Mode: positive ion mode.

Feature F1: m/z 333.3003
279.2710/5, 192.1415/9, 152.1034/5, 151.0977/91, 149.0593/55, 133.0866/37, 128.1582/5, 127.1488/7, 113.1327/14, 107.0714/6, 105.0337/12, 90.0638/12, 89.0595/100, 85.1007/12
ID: Tentatively 2-[2-(2-tridecoxyethoxy)ethoxy]ethanol, CCCCCCCCCCCCCOCCOCCOCCO or a related isomer (C19H40O4, [M+H]+). tR 378 s.

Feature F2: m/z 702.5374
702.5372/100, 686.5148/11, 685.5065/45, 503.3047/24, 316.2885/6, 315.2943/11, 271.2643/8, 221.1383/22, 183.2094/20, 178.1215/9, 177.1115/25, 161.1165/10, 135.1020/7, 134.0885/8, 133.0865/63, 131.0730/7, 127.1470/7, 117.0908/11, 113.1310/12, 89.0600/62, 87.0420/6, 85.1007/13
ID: Tentatively CCCCCCCCCCCCCOCCOCCOCCOCCOCCOCCOCCOCCOCCOCCOCCO or a related isomer (C35H72O12, [M+NH4]+). tR 378 s.
Structure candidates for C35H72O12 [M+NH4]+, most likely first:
  CCCCCCCCCCCCCOCCOCCOCCOCCOCCOCCOCCOCCOCCOCCOCCO: 0.41
  CC(C)CCCCCCCCCCOCCOCCOCCOCCOCCOCCOCCOCCOCCOCCOCCO: 0.07
  none of these: 0.52
Annotated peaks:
  85.1007: C6H13+
  89.0600: C4H9O2+
  117.0908: C6H13O2+
  133.0865: C6H13O3+
  135.1020: C6H15O3+
  161.1165: C8H17O3+
  177.1115: C8H17O4+
  221.1383: C10H21O5+
  503.3047: C22H47O12+
  702.5372: precursor

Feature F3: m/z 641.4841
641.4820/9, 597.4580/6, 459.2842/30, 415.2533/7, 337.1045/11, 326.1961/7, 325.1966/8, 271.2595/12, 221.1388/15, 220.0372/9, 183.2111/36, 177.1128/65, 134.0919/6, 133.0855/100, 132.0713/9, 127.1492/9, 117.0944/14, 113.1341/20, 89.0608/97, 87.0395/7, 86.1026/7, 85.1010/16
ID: Best ion formula, uncertain: C33H69O11+. A better scan would help confirm this. tR 378 s.
Structure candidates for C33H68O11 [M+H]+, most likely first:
  C13-Alcohol-10-ethoxylate, CCCCCCCCCCCCCOCCOCCOCCOCCOCCOCCOCCOCCOCCOCCO: 0.10
  none of these: 0.90
Annotated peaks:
  85.1010: C6H13+
  133.0855: C6H13O3+
  177.1128: C8H17O4+
  183.2111: C13H27+
  221.1388: C10H21O5+
  415.2533: C18H39O10+
  597.4580: C31H65O10+ loss of C2H4O
  641.4820: precursor

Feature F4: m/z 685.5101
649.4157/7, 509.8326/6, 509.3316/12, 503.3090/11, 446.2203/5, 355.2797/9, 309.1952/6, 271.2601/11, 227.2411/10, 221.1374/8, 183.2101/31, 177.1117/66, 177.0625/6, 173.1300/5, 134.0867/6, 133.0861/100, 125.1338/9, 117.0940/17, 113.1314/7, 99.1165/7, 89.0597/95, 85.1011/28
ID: Tentatively CCCCCCCCCCCCCOCCOCCOCCOCCOCCOCCOCCOCCOCCOCCOCCO or a related isomer (C35H72O12, [M+H]+). Likely class: Organooxygen compounds. tR 378 s.
Structure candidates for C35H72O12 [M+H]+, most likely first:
  CCCCCCCCCCCCCOCCOCCOCCOCCOCCOCCOCCOCCOCCOCCOCCO: 0.37
  CC(C)CCCCCCCCCCOCCOCCOCCOCCOCCOCCOCCOCCOCCOCCOCCO: 0.04
  none of these: 0.59
Annotated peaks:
  85.1011: C6H13+
  89.0597: C4H9O2+
  99.1165: C7H15+
  133.0861: C6H13O3+
  177.1117: C8H17O4+
  183.2101: C13H27+
  221.1374: C10H21O5+

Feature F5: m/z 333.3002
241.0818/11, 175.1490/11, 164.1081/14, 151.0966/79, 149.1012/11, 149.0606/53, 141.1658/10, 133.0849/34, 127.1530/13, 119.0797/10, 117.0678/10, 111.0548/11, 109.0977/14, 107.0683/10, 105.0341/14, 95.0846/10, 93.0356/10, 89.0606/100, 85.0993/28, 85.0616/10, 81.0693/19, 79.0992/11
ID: Ion C19H41O4+, likely [M+H]+ of C19H40O4; structure open. tR 379 s.

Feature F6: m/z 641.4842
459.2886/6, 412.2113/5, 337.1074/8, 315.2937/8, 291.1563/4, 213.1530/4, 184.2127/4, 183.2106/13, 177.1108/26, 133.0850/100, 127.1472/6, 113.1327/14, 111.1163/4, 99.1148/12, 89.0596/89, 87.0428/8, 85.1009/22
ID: Best ion formula, uncertain: C33H69O11+. A better scan would help confirm this. tR 379 s.
Structure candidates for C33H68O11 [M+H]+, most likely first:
  C13-Alcohol-10-ethoxylate, CCCCCCCCCCCCCOCCOCCOCCOCCOCCOCCOCCOCCOCCOCCO: 0.10
  none of these: 0.90
Annotated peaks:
  85.1009: C6H13+
  89.0596: C4H9O2+
  111.1163: C8H15+
  113.1327: C8H17+
  127.1472: C9H19+
  133.0850: C6H13O3+
  183.2106: C13H27+

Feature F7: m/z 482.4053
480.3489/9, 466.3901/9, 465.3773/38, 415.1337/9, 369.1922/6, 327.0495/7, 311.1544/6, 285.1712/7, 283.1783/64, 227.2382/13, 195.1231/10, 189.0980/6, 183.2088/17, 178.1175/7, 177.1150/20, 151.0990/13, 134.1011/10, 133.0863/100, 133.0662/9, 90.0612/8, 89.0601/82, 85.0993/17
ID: Composition C25H56NO7+; not identified further. A better scan would help confirm this. tR 380 s.
Annotated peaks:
  151.0990: C9H13NO+•
  195.1231: C8H19O5+
  465.3773: C25H53O7+ loss of NH3

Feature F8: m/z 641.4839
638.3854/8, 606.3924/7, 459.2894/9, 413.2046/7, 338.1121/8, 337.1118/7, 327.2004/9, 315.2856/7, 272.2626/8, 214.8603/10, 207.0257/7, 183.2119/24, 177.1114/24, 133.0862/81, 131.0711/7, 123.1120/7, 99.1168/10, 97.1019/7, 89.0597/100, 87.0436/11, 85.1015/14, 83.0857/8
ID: Best ion formula, uncertain: C33H69O11+. tR 380 s.
Structure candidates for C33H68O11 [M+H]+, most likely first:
  C13-Alcohol-10-ethoxylate, CCCCCCCCCCCCCOCCOCCOCCOCCOCCOCCOCCOCCOCCOCCO: 0.15
  none of these: 0.85
Annotated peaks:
  83.0857: C6H11+
  85.1015: C6H13+
  87.0436: C4H7O2+
  89.0597: C4H9O2+
  97.1019: C7H13+
  99.1168: C7H15+
  131.0711: C6H11O3+
  133.0862: C6H13O3+
  177.1114: C8H17O4+
  327.2004: C14H31O8+

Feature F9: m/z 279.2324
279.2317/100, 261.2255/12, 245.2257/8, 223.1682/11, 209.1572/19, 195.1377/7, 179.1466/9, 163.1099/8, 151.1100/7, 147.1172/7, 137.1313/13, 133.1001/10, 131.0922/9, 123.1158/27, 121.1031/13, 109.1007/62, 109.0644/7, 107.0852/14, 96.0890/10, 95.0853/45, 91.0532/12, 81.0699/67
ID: Ion C18H31O2+, likely [M+H]+ of C18H30O2; structure open. A better scan would help confirm this. tR 386 s.
Annotated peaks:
  81.0699: C6H9+
  95.0853: C7H11+
  107.0852: C8H11+
  109.0644: C7H9O+
  109.1007: C8H13+
  147.1172: C11H15+
  195.1377: C12H19O2+ loss of C6H12
  223.1682: C14H23O2+ loss of C4H8
  279.2317: precursor

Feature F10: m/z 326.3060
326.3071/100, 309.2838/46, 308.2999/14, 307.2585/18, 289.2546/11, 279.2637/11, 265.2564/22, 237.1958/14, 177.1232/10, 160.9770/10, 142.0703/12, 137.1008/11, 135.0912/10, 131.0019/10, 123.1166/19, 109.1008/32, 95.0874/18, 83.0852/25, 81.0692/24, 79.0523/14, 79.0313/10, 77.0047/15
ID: Composition C20H40NO2+; not identified further. tR 387 s.

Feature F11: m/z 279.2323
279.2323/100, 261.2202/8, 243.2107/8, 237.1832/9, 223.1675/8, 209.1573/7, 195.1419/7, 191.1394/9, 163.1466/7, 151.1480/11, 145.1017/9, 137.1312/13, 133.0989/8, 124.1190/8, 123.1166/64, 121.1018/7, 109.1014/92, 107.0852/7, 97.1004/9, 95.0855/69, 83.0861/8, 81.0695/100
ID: Likely the lipid FA 18:3 (C18H30O2, [M+H]+). tR 388 s.
Annotated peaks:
  81.0695: C6H9+
  83.0861: C6H11+
  95.0855: C7H11+
  97.1004: C7H13+
  107.0852: C8H11+
  109.1014: C8H13+
  121.1018: C9H13+
  123.1166: C9H15+
  145.1017: C11H13+
  151.1480: C11H19+
  243.2107: C18H27+ loss of 2 H2O
  279.2323: precursor

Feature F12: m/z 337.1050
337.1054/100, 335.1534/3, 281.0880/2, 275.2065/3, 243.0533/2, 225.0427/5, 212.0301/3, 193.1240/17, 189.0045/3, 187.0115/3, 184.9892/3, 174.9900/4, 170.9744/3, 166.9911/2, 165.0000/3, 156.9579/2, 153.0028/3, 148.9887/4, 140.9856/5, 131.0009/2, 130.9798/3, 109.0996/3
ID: Best ion formula, uncertain: C18H18NaO5+. A better scan would help confirm this. tR 388 s.

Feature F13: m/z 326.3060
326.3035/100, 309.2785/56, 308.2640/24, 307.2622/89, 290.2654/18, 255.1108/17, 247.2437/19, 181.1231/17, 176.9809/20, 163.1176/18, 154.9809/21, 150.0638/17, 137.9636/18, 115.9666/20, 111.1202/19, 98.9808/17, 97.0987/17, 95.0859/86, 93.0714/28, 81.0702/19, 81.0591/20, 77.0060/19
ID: Best ion formula, uncertain: C20H40NO2+. tR 388 s.

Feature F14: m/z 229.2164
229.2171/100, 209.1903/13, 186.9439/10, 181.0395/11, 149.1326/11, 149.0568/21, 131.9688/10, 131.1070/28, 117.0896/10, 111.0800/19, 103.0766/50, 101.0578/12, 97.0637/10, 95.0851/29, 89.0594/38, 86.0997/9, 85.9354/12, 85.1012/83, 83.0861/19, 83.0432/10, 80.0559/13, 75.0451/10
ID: Ion C14H29O2+, likely [M+H]+ of C14H28O2; structure open. A better scan would help confirm this. tR 389 s.
Structure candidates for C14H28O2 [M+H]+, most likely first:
  Ethyl dodecanoate, CCCCCCCCCCCC(=O)OCC: 0.23
  Myristic acid, CCCCCCCCCCCCCC(=O)O: 0.11
  Dodecyl acetate, CCCCCCCCCCCCOC(C)=O: 0.06
  none of these: 0.60
Annotated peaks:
  83.0861: C6H11+
  85.1012: C6H13+
  95.0851: C7H11+
  111.0800: C7H11O+
  131.1070: C7H15O2+ loss of C7H14
  149.1326: C11H17+ loss of C3H12O2
  229.2171: precursor

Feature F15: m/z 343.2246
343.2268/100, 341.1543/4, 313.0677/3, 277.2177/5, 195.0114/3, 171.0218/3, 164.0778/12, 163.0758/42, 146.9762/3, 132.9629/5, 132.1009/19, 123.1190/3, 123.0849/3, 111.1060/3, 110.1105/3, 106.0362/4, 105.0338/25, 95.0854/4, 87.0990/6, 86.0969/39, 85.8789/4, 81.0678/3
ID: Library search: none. Formula: undetermined. By mass alone: 95.0854 C7H11+, 86.0969 C5H12N+. tR 389 s.

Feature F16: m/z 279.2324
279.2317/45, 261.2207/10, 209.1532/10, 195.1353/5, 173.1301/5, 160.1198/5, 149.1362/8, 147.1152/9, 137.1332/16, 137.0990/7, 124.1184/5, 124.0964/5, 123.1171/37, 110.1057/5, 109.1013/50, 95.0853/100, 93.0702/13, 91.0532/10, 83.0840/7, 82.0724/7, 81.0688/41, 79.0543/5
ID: Likely the lipid FA 18:3 (C18H30O2, [M+H]+). tR 389 s.
Annotated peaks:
  79.0543: C6H7+
  93.0702: C7H9+
  95.0853: C7H11+
  109.1013: C8H13+
  123.1171: C9H15+
  137.1332: C10H17+
  209.1532: C13H21O2+ loss of C5H10
  261.2207: C18H29O+ loss of H2O
  279.2317: precursor

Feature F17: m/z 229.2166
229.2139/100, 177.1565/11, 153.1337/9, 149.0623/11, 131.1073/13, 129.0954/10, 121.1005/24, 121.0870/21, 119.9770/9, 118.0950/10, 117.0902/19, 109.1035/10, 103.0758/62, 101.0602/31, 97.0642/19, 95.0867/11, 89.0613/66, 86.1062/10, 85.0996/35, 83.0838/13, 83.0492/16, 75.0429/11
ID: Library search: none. Formula: undetermined. By mass alone: 103.0758 C5H11O2+. tR 389 s.

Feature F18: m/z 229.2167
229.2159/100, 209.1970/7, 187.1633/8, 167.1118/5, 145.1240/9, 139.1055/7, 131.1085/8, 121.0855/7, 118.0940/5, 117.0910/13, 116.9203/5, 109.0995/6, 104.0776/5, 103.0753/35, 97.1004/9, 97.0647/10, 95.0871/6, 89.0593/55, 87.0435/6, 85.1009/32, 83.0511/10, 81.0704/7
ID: Ion C14H29O2+, likely [M+H]+ of C14H28O2; structure open. Likely class: Fatty Acyls. tR 391 s.
Annotated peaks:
  81.0704: C6H9+
  85.1009: C6H13+
  87.0435: C4H7O2+
  97.0647: C6H9O+
  97.1004: C7H13+
  103.0753: C5H11O2+
  117.0910: C6H13O2+
  229.2159: precursor

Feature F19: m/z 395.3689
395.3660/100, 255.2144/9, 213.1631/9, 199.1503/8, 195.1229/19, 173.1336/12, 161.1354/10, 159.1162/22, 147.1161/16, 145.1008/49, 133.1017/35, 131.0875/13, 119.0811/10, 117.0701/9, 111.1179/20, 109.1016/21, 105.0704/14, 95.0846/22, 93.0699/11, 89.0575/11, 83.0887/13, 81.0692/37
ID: Ion C29H47+, likely [M+H-2H2O]+ of C29H50O2; structure open. Likely class: Steroids and steroid derivatives. tR 393 s.
Annotated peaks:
  81.0692: C6H9+
  93.0699: C7H9+
  95.0846: C7H11+
  105.0704: C8H9+
  109.1016: C8H13+
  117.0701: C9H9+
  133.1017: C10H13+
  145.1008: C11H13+
  147.1161: C11H15+
  159.1162: C12H15+
  213.1631: C16H21+
  395.3660: precursor

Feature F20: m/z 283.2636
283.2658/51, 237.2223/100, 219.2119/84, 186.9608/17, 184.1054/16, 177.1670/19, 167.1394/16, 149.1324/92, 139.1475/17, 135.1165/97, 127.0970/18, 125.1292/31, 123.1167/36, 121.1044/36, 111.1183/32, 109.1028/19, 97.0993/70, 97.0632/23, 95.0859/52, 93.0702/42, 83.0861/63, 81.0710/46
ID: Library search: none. Formula: undetermined. Losses from the precursor: C2H6O to 237.2223. By mass alone: 123.1167 C9H15+, 95.0859 C7H11+. tR 394 s.

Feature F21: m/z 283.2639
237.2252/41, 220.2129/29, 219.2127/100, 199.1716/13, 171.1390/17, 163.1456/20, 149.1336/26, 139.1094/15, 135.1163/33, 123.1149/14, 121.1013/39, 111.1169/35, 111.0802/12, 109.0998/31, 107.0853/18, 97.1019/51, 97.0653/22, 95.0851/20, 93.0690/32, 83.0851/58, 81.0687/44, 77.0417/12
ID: Composition C18H35O2+; not identified further. A better scan would help confirm this. tR 394 s.

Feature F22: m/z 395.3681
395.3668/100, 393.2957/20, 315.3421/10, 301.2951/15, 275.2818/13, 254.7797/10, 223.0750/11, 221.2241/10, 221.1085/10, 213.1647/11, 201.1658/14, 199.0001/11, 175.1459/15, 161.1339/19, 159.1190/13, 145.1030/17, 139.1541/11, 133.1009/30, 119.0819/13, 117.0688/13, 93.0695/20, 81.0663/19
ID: Best ion formula, uncertain: C29H47+. A better scan would help confirm this. tR 395 s.

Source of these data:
Organism: Homo sapiens
Acquired on: maXis
Extract: ethanol extraction
Material: stool
Recent antibiotic use: <1 week
Study: CMI - UVA Fecal Metabolomics 10.11.2018
